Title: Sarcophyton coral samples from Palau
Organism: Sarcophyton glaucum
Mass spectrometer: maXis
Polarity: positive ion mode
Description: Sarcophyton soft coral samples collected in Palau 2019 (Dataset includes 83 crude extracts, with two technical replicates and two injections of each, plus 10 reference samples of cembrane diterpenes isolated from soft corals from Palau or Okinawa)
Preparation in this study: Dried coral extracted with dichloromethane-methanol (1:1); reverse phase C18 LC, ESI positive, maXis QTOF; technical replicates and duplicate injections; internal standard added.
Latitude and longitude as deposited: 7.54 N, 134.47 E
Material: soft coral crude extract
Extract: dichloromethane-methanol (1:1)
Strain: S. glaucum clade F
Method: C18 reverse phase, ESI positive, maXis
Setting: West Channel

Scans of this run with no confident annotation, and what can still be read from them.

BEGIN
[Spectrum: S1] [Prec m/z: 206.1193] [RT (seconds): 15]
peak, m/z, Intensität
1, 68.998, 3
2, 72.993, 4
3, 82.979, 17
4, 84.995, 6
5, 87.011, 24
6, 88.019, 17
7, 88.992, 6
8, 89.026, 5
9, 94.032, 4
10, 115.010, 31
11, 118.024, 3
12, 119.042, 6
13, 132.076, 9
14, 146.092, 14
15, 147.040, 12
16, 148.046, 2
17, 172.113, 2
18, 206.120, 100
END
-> Small ions: 172.113 C12H14N+. Formula: undetermined. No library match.

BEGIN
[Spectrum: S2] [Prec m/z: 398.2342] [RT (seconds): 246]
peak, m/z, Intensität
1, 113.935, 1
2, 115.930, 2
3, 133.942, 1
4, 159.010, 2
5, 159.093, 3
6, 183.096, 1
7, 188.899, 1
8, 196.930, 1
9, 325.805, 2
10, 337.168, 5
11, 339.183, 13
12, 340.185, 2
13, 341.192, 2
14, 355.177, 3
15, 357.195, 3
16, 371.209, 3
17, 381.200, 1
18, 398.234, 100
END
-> Tentative formulas, best first: C24H32NO4+ (score 0.18, explains 35%). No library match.

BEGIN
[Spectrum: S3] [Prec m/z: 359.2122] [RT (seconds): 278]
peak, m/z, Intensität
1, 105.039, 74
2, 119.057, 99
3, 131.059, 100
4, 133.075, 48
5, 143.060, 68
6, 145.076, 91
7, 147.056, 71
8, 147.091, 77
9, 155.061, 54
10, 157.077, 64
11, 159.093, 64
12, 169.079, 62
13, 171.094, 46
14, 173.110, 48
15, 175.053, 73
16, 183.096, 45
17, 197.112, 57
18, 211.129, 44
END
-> Small ions: 147.091 C9H11N2+, 145.076 C9H9N2+, 143.060 C9H7N2+. Formula: undetermined. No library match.

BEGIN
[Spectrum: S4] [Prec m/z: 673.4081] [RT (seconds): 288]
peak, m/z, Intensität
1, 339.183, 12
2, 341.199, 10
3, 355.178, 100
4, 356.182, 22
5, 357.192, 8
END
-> Ion formula probably C40H58NaO7+. This ion alone may not settle the call.

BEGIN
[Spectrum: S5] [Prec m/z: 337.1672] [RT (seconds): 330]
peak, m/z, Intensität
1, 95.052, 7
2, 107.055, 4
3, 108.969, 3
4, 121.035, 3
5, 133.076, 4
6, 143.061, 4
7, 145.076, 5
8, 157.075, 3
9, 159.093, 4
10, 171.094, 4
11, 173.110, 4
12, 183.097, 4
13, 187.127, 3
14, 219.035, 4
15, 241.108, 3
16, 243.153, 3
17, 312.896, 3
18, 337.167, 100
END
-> Ion formula probably C19H21N4O2+. A better scan would help confirm this.

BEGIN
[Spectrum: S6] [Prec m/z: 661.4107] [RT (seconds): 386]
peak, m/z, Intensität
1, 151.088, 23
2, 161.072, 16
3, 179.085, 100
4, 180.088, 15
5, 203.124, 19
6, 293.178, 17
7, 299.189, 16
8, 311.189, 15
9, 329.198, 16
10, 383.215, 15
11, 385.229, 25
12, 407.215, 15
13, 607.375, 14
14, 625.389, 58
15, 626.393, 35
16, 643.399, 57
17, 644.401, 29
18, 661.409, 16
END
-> Precursor loses H2O to 643.399, 2 H2O to 625.389. Formula: undetermined. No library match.

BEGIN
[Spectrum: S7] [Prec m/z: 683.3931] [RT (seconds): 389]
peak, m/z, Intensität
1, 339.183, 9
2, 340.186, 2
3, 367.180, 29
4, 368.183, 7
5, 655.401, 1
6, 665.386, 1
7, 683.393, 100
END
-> Tentative formulas, best first: C39H59N2O4S2+ (score 0.13, explains 84%). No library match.

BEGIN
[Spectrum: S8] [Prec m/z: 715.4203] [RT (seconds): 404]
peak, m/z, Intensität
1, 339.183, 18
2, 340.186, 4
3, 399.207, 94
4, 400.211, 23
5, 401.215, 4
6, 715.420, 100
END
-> Ion formula probably C42H60NaO8+. This ion alone may not settle the call.

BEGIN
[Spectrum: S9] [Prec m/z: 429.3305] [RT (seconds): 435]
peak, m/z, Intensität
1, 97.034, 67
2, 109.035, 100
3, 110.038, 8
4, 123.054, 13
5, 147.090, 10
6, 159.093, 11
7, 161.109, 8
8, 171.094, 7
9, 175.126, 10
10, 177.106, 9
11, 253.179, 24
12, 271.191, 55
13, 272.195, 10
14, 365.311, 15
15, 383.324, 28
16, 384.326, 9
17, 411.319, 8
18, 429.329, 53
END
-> Precursor loses CH2O2 to 383.324. Formula: undetermined. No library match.

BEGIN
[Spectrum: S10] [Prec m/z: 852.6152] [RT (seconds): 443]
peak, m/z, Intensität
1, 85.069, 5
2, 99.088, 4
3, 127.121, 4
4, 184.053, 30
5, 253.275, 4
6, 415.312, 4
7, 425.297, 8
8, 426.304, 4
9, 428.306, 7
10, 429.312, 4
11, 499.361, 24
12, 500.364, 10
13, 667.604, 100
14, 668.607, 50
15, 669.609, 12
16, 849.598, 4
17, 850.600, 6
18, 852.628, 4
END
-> Ion formula probably C48H87NO9P+.

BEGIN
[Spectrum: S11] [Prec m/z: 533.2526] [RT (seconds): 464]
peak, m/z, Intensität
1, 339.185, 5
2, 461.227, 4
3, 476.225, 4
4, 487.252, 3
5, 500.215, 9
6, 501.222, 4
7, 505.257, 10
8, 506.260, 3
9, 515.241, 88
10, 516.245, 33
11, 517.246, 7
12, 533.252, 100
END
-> Precursor loses H2O to 515.241, CO to 505.257. Formula: undetermined. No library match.

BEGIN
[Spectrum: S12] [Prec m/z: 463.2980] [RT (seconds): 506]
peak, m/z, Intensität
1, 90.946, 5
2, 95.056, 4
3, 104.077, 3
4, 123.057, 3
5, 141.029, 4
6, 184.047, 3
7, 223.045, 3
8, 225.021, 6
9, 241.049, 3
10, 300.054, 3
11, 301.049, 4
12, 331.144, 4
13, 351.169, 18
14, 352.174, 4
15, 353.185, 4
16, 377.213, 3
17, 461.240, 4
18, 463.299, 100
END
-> Small ions: 141.029 C5H5N2O3+. Formula: undetermined. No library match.

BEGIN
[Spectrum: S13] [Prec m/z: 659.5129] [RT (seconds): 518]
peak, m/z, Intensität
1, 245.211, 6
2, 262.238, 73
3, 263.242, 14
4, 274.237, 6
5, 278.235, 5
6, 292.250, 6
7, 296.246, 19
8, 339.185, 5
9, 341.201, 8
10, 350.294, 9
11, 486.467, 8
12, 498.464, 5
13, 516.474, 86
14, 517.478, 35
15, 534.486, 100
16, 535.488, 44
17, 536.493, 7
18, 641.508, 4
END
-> Tentative formulas, best first: C36H72N2O6P+ (score 0.63, explains 93%). Top candidate: [M+H]+ of C36H71N2O6P. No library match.

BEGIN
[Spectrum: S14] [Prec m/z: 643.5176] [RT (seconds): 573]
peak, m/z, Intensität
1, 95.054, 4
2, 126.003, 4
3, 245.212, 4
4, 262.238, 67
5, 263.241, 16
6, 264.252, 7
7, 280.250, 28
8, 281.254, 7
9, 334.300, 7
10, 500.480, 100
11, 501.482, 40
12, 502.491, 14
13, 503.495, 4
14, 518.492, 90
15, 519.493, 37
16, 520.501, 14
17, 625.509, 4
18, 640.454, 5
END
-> Tentative formulas, best first: C36H72N2O5P+ (score 0.69, explains 63%). Top candidate: [M+H]+ of C36H71N2O5P. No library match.

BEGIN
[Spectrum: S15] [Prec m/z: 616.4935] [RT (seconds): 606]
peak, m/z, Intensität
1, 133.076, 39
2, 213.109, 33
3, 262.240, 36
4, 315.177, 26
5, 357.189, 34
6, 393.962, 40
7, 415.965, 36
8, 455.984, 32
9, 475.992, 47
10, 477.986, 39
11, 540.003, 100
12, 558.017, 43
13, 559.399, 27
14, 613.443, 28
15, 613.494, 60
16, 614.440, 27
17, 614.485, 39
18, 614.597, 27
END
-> Small ions: 133.076 C8H9N2+. Formula: undetermined. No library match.
